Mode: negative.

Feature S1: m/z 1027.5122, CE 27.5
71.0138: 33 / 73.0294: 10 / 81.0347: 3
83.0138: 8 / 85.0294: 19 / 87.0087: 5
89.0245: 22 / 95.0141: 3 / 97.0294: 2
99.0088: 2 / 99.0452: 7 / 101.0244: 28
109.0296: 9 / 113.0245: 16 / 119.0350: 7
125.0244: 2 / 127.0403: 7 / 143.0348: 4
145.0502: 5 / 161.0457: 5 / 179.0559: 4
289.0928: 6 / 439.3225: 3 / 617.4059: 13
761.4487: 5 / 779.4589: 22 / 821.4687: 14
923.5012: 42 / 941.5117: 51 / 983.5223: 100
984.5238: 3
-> Precursor loses CO2 to 983.5223, C3H2O3 to 941.5117. By mass alone: 161.0457 C6H9O5-, 127.0403 C6H7O3-, 119.0350 C4H7O4-, 113.0245 C5H5O3-, 109.0296 C6H5O2-, 101.0244 C4H5O3-, 99.0452 C5H7O2-, 89.0245 C3H5O3-, 85.0294 C4H5O2-, 83.0138 C4H3O2-, 73.0294 C3H5O2-, 71.0138 C3H3O2-. Often a marker: 113.0245 (hexuronic acid or hexose fragment), 89.0245 (lactate); isomers are possible.

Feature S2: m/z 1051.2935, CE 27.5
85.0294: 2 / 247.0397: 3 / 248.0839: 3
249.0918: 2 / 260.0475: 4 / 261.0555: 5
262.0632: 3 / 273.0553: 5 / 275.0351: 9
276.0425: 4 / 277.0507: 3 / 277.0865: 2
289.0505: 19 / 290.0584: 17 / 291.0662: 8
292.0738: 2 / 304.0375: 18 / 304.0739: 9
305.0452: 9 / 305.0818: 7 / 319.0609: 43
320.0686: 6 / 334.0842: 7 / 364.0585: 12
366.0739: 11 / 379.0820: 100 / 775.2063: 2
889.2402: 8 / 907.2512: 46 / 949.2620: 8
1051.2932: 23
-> Ion C47H55O27-, likely [M-H]- of C47H56O27; structure open. (p = 0.84).
Fragment ions: 1051.2932 precursor; 949.2620 C43H49O24-; 907.2512 C41H47O23-; 889.2402 C41H45O22-; 379.0820 C21H15O7-; 366.0739 C20H14O7-•; 364.0585 C20H12O7-•; 319.0609 C19H11O5-; 305.0818 C19H13O4-; 291.0662 C18H11O4-; 290.0584 C18H10O4-•; 261.0555 C17H9O3-

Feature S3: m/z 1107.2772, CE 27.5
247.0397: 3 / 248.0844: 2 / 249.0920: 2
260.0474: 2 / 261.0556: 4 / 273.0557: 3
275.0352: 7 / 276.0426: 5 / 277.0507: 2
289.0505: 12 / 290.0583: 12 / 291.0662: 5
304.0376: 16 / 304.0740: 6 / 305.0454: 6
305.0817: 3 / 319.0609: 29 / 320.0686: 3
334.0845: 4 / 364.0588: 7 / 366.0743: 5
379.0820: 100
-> Ion formula probably C56H51O24-. (p = 0.61).
Fragment ions: 379.0820 C21H15O7-; 319.0609 C19H11O5-; 291.0662 C18H11O4-; 290.0583 C18H10O4-•

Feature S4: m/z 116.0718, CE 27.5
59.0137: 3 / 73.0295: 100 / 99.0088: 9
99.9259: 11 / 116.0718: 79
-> Ion C5H10NO2-, likely [M-H]- of C5H11NO2; structure open. (p = 0.89).
Fragment ions: 116.0718 precursor; 73.0295 C3H5O2-

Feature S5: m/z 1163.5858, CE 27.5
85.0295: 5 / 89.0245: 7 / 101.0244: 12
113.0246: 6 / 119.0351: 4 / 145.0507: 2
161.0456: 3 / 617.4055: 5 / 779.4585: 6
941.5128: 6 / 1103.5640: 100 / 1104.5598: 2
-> Ion formula probably C56H91O25-. (p = 0.51).
Fragment ions: 1103.5640 C54H87O23-; 941.5128 C48H77O18-; 779.4585 C42H67O13-; 113.0246 C5H5O3-; 101.0244 C4H5O3-; 89.0245 C3H5O3-; 85.0295 C4H5O2-

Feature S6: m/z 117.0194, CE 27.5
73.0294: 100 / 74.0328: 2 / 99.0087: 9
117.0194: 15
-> Likely Succinic acid, O=C(O)CCC(=O)O (C4H6O4, [M-H]-). (p = 0.77).
Chance of each structure for C4H6O4 [M-H]-: 77% Succinic acid, O=C(O)CCC(=O)O; 23% not listed
Fragment ions: 117.0194 precursor; 99.0087 C4H3O3-; 73.0294 C3H5O2-

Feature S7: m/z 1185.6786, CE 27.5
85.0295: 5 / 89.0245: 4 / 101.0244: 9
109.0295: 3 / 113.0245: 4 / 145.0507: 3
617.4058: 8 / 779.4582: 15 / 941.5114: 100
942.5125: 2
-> By mass alone: 101.0244 C4H5O3-, 85.0295 C4H5O2-.

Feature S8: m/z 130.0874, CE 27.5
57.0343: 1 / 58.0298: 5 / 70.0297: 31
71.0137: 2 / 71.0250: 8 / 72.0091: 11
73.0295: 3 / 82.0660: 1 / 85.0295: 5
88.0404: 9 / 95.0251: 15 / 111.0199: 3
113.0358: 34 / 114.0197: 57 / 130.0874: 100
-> Ion C6H12NO2-, likely [M-H]- of C6H13NO2; structure open.

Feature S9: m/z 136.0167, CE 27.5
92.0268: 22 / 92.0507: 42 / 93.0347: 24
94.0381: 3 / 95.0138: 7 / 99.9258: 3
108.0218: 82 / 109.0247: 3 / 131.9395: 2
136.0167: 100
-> Precursor loses CO to 108.0218, CO2 to 92.0268. By mass alone: 95.0138 C5H3O2-.

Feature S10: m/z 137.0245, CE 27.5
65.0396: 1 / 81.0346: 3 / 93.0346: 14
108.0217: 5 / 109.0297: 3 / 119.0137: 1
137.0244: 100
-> Tentatively 3,4-Dihydroxybenzaldehyde, O=Cc1ccc(O)c(O)c1 or a related isomer (C7H6O3, [M-H]-). Likely class: Organooxygen compounds. (p = 0.57).
Chance of each structure for C7H6O3 [M-H]-: 38% 3,4-Dihydroxybenzaldehyde, O=Cc1ccc(O)c(O)c1; 7% 4,5-dihydroxycyclohepta-2,4,6-trien-1-one, O=c1ccc(O)c(O)cc1; 7% 2,3-Dihydroxybenzaldehyde, O=Cc1cccc(O)c1O; 6% 3,4-dihydroxycyclohepta-2,4,6-trien-1-one, O=c1cccc(O)c(O)c1; 4% 3H-1,2-benzodioxol-7-ol, Oc1cccc2c1OOC2; 38% not listed
Fragment ions: 137.0244 precursor; 109.0297 C6H5O2-; 108.0217 C6H4O2-•; 93.0346 C6H5O-; 81.0346 C5H5O-; 65.0396 C5H5-

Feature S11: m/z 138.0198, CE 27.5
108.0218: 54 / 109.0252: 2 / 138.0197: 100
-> Ion C6H4NO3-, likely [M-H]- of C6H5NO3; structure open.

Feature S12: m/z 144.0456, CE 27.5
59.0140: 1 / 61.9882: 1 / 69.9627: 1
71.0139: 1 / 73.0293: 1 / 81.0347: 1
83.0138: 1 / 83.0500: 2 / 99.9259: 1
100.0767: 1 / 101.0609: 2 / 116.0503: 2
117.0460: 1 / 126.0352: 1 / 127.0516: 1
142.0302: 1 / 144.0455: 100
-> Composition C9H6NO-; not identified further.

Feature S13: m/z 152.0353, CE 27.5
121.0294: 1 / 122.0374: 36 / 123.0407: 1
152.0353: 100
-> Ion C7H6NO3-, likely [M-H]- of C7H7NO3; structure open.

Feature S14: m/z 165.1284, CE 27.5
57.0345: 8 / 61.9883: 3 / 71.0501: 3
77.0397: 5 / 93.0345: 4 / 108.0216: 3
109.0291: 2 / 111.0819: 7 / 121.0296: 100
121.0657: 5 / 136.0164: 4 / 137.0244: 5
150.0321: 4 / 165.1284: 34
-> Ion C11H17O-, likely [M-H]- of C11H18O; structure open.

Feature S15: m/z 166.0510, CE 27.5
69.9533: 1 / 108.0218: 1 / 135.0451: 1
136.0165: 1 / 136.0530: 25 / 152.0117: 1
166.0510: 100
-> Ion C8H8NO3-, likely [M-H]- of C8H9NO3; structure open.

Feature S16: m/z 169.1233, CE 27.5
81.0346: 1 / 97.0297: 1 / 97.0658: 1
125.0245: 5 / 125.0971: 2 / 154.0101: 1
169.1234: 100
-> Composition C10H17O2-; not identified further.

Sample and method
Study organism: Rostellularia procumbens
Instrument: Q Exactive
Study: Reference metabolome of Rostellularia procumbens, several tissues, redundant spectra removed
